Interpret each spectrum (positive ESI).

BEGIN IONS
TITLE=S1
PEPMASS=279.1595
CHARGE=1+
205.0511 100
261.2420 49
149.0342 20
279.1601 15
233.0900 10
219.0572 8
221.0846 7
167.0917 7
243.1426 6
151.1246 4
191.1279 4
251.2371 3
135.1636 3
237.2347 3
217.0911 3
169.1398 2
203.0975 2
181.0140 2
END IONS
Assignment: Ion formula C16H23O4+; adduct and structure open. This scan alone may not settle the call. Some main peaks are unassigned, so the spectrum may be mixed. Retention time: 0.5 min.

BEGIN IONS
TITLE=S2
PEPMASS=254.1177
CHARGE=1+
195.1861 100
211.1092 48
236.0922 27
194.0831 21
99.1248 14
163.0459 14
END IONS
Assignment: Ion formula probably C16H16NO2+. This scan alone may not settle the call. Retention time: 2.2 min.

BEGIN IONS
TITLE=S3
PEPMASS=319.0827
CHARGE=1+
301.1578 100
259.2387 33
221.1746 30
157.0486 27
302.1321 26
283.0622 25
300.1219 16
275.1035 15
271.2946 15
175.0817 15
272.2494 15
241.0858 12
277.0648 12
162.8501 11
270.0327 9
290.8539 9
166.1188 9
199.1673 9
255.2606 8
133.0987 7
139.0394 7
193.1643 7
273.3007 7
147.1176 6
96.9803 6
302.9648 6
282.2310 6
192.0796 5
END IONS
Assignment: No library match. Formula: undetermined. Neutral losses: 2 H2O to 283.0622. Fragments with one fitting formula: 139.0394 C7H7O3+. Retention time: 2.4 min.

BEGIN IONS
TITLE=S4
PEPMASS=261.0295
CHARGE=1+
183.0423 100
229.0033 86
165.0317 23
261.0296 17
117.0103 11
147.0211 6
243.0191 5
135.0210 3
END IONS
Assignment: Reads as metal adduct ion. Confidence 0.72. Retention time: 2.3 min.

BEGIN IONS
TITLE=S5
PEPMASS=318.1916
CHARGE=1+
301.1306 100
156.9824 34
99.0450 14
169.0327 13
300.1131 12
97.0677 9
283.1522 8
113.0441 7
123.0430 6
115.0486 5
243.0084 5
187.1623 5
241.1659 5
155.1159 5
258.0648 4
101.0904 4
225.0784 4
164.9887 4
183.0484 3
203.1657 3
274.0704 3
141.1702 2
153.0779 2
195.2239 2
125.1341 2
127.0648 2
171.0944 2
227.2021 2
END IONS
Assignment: Ion formula C15H28NO6+; adduct and structure open. This scan alone may not settle the call. Some main peaks are unassigned, so the spectrum may be mixed. Retention time: 1.2 min.

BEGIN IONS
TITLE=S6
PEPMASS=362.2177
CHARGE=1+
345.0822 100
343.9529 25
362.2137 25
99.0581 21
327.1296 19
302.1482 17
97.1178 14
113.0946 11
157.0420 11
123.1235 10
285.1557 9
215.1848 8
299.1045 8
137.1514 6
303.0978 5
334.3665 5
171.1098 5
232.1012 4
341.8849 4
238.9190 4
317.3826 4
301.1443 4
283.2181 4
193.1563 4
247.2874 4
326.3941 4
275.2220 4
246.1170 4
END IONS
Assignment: Ion formula C17H32NO7+; adduct and structure open. This scan alone may not settle the call. Some main peaks are unassigned, so the spectrum may be mixed. Retention time: 1.9 min.

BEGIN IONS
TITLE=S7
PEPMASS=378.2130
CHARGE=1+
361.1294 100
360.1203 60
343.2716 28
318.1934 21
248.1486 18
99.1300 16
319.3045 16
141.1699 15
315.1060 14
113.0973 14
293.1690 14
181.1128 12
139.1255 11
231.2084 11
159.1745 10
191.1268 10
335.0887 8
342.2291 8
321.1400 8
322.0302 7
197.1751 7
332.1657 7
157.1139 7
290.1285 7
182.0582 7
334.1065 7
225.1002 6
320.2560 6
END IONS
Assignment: Ion formula probably C17H32NO8+. This scan alone may not settle the call. Some main peaks are unassigned, so the spectrum may be mixed. Retention time: 0.1 min.

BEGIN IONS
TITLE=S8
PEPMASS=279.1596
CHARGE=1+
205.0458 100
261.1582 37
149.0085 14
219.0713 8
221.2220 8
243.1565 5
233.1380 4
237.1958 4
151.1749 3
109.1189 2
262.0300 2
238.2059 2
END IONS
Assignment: Ion formula C16H23O4+; adduct and structure open. This scan alone may not settle the call. Some main peaks are unassigned, so the spectrum may be mixed. Retention time: 1.3 min.

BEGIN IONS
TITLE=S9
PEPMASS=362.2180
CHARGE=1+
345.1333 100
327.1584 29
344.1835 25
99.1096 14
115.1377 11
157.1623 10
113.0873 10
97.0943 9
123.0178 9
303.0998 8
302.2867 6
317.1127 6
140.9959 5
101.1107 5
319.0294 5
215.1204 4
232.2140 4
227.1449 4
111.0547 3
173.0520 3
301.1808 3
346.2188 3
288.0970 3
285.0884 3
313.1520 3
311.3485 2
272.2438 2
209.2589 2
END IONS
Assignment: Ion formula C17H32NO7+; adduct and structure open. This scan alone may not settle the call. Some main peaks are unassigned, so the spectrum may be mixed. Retention time: 1.4 min.

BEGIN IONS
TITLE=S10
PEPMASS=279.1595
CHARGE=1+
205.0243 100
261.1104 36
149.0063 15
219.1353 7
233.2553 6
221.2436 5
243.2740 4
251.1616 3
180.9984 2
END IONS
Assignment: Ion formula C16H23O4+; adduct and structure open. This scan alone may not settle the call. Some main peaks are unassigned, so the spectrum may be mixed. Retention time: 1.7 min.

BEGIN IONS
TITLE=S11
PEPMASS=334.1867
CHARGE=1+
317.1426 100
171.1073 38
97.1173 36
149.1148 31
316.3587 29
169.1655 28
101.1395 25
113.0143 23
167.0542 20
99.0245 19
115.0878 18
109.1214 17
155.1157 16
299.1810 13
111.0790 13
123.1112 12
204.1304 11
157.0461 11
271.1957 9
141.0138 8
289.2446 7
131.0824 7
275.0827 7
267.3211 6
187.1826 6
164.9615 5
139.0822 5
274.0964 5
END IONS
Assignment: Ion formula probably C15H28NO7+. This scan alone may not settle the call. Some main peaks are unassigned, so the spectrum may be mixed. Retention time: 1.3 min.

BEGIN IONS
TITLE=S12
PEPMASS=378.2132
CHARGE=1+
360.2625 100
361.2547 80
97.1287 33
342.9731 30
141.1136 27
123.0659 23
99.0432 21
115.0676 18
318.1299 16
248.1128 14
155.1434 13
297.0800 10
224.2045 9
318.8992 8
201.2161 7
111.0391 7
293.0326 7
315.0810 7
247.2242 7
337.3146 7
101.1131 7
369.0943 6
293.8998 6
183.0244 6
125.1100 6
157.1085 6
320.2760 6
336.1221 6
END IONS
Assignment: Ion formula probably C17H32NO8+. This scan alone may not settle the call. Some main peaks are unassigned, so the spectrum may be mixed. Retention time: 1.6 min.

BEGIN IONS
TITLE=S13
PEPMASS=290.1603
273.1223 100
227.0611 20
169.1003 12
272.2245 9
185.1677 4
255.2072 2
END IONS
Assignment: Ion formula C13H24NO6+; adduct and structure open. This scan alone may not settle the call. Retention time: 0.8 min.

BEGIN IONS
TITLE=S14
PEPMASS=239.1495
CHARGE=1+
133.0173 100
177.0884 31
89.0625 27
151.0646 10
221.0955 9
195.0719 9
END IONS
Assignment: Ion formula C10H23O6+; adduct and structure open. This scan alone may not settle the call. Some main peaks are unassigned, so the spectrum may be mixed. Retention time: 2.4 min.

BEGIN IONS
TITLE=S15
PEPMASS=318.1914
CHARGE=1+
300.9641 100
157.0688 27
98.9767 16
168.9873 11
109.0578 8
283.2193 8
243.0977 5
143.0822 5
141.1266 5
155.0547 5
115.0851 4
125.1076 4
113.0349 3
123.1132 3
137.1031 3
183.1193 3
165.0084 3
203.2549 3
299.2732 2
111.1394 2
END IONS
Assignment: Ion formula C15H28NO6+; adduct and structure open. This scan alone may not settle the call. Some main peaks are unassigned, so the spectrum may be mixed. Retention time: 0.2 min.

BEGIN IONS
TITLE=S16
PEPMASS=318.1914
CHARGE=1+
301.1648 100 C15H25O6+ (loss of NH3)
157.0981 28
99.0923 14
243.1677 12
300.3114 11
283.2383 8
169.1560 7
95.1324 6
115.1386 5
127.1655 5
101.1271 5
155.1471 4
113.0456 4
165.0274 4
125.1585 4
275.0751 4
109.0336 4
259.0518 3
141.1185 3
241.2172 3
143.1320 3
111.1341 3
191.1856 3
282.3453 3
255.1540 2
258.1313 2
183.2101 2
137.1483 2
END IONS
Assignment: Likely formula C15H24O6 ([M+NH4]+, ion C15H28NO6+). This scan alone may not settle the call. Confidence 0.87. Retention time: 2.0 min.

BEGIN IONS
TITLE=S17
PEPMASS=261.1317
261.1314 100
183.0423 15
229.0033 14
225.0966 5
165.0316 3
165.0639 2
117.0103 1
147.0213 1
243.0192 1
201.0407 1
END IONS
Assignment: Ion formula probably C10H22NaO6+. Another ion of the same compound would help confirm this. Retention time: 2.5 min.

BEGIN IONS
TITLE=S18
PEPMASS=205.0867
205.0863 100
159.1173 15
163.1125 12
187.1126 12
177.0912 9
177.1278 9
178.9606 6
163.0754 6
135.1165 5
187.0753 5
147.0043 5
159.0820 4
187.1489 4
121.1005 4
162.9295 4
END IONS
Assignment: Ion formula probably C12H13O3+. This scan alone may not settle the call. Retention time: 2.0 min.

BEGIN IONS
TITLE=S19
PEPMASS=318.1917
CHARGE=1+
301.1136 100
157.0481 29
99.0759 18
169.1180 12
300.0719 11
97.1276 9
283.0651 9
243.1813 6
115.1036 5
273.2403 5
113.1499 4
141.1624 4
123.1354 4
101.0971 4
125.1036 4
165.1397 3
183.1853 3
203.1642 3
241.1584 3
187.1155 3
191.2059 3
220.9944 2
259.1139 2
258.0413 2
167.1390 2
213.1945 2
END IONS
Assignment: Ion formula C15H28NO6+; adduct and structure open. This scan alone may not settle the call. Some main peaks are unassigned, so the spectrum may be mixed. Retention time: 1.6 min.

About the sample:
Acquired on: LTQ Velos ETD
Sample: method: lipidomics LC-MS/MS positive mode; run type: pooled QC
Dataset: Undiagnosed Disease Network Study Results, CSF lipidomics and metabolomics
